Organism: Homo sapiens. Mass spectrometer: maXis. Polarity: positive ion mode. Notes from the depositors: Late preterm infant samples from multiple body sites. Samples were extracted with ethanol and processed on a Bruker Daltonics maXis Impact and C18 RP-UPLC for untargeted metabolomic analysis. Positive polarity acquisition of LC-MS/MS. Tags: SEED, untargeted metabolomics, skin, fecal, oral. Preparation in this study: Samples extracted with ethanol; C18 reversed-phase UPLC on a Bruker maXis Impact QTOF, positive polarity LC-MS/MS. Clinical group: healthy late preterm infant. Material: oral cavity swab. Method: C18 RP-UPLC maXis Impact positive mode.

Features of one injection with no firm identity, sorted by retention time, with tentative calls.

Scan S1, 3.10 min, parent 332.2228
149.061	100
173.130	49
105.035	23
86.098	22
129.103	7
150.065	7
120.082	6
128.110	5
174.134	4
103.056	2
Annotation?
Ion formula probably C20H30NO3+.
Peak assignments: 149.061: C9H9O2+ | 120.082: C8H10N+ | 105.035: C7H5O+ | 86.098: C5H12N+

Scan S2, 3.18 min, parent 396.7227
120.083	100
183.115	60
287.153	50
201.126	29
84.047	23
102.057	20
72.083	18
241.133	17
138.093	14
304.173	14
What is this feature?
Low-mass fragments fit 138.093 C8H12NO+, 102.057 C4H8NO2+.

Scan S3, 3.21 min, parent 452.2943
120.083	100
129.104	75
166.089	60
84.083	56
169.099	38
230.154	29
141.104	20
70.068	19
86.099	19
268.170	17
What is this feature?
Low-mass fragments fit 129.104 C6H13N2O+.

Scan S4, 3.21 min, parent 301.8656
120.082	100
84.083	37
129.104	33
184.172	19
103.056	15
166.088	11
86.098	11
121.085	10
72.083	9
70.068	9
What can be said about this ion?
Low-mass fragments fit 86.098 C5H12N+.

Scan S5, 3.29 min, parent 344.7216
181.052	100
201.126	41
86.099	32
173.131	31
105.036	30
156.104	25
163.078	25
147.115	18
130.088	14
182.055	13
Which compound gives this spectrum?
No annotation.

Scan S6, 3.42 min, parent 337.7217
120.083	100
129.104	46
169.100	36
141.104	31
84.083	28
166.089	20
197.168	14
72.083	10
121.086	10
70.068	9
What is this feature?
Low-mass fragments fit 129.104 C6H13N2O+, 84.083 C5H10N+. Commonly read as 84.083 (lysine or pipecolate immonium), though other structures fit.

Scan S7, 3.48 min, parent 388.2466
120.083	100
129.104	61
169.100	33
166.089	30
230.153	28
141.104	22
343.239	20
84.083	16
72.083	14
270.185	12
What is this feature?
Low-mass fragments fit 141.104 C7H13N2O+, 129.104 C6H13N2O+.

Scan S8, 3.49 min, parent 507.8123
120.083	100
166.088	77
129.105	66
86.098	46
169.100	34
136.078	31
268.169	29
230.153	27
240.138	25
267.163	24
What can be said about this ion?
Low-mass fragments fit 86.098 C5H12N+. Commonly read as 86.098 (leucine or isoleucine immonium), though other structures fit.

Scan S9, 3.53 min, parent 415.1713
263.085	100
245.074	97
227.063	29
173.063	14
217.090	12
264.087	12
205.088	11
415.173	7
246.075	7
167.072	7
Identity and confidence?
Tentative formulas, best first: C22H27N2O4S+ (100% of fragment height).

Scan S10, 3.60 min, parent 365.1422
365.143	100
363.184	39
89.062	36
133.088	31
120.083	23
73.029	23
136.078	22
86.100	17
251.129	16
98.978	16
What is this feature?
Low-mass fragments fit 89.062 C4H9O2+, 73.029 C3H5O2+. Commonly read as 89.062 (polyethylene glycol unit), though other structures fit.

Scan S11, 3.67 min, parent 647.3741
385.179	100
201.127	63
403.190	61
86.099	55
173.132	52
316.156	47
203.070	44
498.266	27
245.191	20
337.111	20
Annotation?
Tentative formulas, best first: C31H55N2O12+ (93% of fragment height).

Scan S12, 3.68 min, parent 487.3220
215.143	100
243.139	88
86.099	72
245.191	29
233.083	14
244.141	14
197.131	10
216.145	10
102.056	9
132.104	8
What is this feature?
Low-mass fragments fit 102.056 C4H8NO2+, 86.099 C5H12N+. Commonly read as 86.099 (leucine or isoleucine immonium), though other structures fit. Tentative formulas, best first: C25H47N2O5S+ (97% of fragment height).

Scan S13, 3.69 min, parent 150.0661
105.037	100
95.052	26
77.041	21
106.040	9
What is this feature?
C7H8N3O+; most likely C7H7N3O as [M+H]+. No structure assigned. Some main peaks are unassigned, so the spectrum may be mixed.

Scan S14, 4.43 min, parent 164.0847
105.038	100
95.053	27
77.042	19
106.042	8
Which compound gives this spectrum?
Tentative formulas, best first: C5H14N3OS+ (63% of fragment height).

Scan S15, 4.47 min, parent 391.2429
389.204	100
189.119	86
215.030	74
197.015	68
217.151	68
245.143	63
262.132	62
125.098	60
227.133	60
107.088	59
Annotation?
Ion formula probably C21H36NaO5+. This ion alone may not settle the call.

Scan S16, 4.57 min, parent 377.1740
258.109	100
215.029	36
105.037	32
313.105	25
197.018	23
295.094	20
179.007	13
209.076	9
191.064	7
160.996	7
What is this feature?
Ion formula probably C19H30KO5+. This ion alone may not settle the call. Some main peaks are unassigned, so the spectrum may be mixed.

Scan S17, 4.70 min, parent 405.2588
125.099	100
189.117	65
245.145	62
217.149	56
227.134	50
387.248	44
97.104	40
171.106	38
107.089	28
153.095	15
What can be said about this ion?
Losses from the precursor: H2O to 387.248.

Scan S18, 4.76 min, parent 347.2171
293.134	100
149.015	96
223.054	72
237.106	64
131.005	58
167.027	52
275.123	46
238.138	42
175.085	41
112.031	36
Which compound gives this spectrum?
Ion formula probably C16H31N2O6+. This ion alone may not settle the call. Some main peaks are unassigned, so the spectrum may be mixed.

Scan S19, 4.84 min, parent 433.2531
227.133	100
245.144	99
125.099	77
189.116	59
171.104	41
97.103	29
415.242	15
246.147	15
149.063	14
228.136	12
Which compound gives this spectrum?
Losses from the precursor: H2O to 415.242.

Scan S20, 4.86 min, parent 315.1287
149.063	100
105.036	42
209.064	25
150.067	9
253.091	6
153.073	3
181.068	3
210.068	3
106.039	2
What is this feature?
Tentative formulas, best first: C16H19N4OS+ (92% of fragment height).

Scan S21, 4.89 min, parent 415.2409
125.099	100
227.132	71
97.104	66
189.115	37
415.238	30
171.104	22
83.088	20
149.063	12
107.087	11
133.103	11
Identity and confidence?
Low-mass fragments fit 107.087 C8H11+.

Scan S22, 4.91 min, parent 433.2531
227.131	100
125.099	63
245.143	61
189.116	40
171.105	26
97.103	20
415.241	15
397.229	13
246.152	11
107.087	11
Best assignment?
Losses from the precursor: H2O to 415.241, 2 H2O to 397.229. Low-mass fragments fit 107.087 C8H11+, 97.103 C7H13+.

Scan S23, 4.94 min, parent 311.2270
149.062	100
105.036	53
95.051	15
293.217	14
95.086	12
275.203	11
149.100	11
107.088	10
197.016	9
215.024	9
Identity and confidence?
Losses from the precursor: H2O to 293.217. Low-mass fragments fit 107.088 C8H11+.

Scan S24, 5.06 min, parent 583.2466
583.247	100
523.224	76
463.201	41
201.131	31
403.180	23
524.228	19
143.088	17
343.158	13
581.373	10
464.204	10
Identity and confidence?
Ion formula probably C28H39O13+. A better scan would help confirm this.
Peak assignments: 583.247: C28H39O13+ precursor | 523.224: C26H35O11+ (C2H4O2 lost) | 463.201: C24H31O9+

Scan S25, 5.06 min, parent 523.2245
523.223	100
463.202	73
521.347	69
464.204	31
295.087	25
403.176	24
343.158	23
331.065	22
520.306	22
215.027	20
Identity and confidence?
Losses from the precursor: C2H4O2 to 463.202, C6H12O6 to 343.158.

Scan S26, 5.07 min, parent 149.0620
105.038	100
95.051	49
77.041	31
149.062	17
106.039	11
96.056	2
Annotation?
Low-mass fragments fit 95.051 C6H7O+. Tentative formulas, best first: C6H13O2S+ (88% of fragment height).

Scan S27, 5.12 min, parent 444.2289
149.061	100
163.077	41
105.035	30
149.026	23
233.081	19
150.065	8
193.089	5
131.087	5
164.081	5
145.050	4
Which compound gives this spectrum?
Ion formula probably C21H34NO9+. A better scan would help confirm this.
Peak assignments: 233.081: C13H13O4+ | 163.077: C10H11O2+ | 149.061: C9H9O2+ | 145.050: C6H9O4+ | 131.087: C10H11+ | 105.035: C7H5O+

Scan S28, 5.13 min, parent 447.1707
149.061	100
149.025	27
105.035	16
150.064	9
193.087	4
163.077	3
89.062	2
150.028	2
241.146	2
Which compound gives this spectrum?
Ion formula probably C23H27O9+. This ion alone may not settle the call.
Peak assignments: 149.061: C9H9O2+ | 149.025: C8H5O3+ | 105.035: C7H5O+

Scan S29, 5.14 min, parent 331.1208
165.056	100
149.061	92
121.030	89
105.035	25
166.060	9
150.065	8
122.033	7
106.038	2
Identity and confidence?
C18H19O6+; most likely C18H18O6 as [M+H]+. No structure assigned. Class: Benzene and substituted derivatives. A better scan would help confirm this.
Peak assignments: 165.056: C9H9O3+ | 149.061: C9H9O2+ | 121.030: C7H5O2+ | 105.035: C7H5O+
Structure candidates for C18H18O6 [M+H]+, most likely first: O=C(OCCOCCOC(=O)c1ccc(O)cc1)c1ccccc1 (in silico) (15%) | O=C(OCCOCCOC(=O)c1ccccc1O)c1ccccc1 (in silico) (6%) | something else (79%)

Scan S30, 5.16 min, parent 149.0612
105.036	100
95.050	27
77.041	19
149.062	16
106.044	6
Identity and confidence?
The ion is C9H9O2+. A better scan would help confirm this. Some main peaks are unassigned, so the spectrum may be mixed.

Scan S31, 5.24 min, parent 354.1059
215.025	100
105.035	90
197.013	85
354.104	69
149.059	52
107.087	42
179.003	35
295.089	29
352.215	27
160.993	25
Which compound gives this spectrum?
Low-mass fragments fit 107.087 C8H11+.

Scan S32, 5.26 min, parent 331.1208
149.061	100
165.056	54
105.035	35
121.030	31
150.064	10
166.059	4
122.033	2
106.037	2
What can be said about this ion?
C18H19O6+; most likely C18H18O6 as [M+H]+. No structure assigned. Class: Benzene and substituted derivatives. A better scan would help confirm this.
Peak assignments: 165.056: C9H9O3+ | 149.061: C9H9O2+ | 121.030: C7H5O2+ | 105.035: C7H5O+
Structure candidates for C18H18O6 [M+H]+, most likely first: O=C(OCCOCCOC(=O)c1ccc(O)cc1)c1ccccc1 (in silico) (14%) | O=C(OCCOCCOC(=O)c1ccccc1O)c1ccccc1 (in silico) (5%) | something else (81%)

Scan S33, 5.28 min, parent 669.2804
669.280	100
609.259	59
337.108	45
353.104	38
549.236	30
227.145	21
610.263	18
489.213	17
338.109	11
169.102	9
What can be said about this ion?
Ion formula probably C30H46NaO15+.
Peak assignments: 669.280: C30H46NaO15+ precursor | 489.213: C24H34NaO9+ | 227.145: C16H19O+ | 169.102: C13H13+

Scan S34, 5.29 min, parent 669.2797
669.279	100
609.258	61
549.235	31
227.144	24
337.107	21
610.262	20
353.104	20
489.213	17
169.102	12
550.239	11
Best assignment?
Ion formula probably C30H46NaO15+.
Peak assignments: 669.279: C30H46NaO15+ precursor | 489.213: C24H34NaO9+ | 227.144: C16H19O+ | 169.102: C13H13+
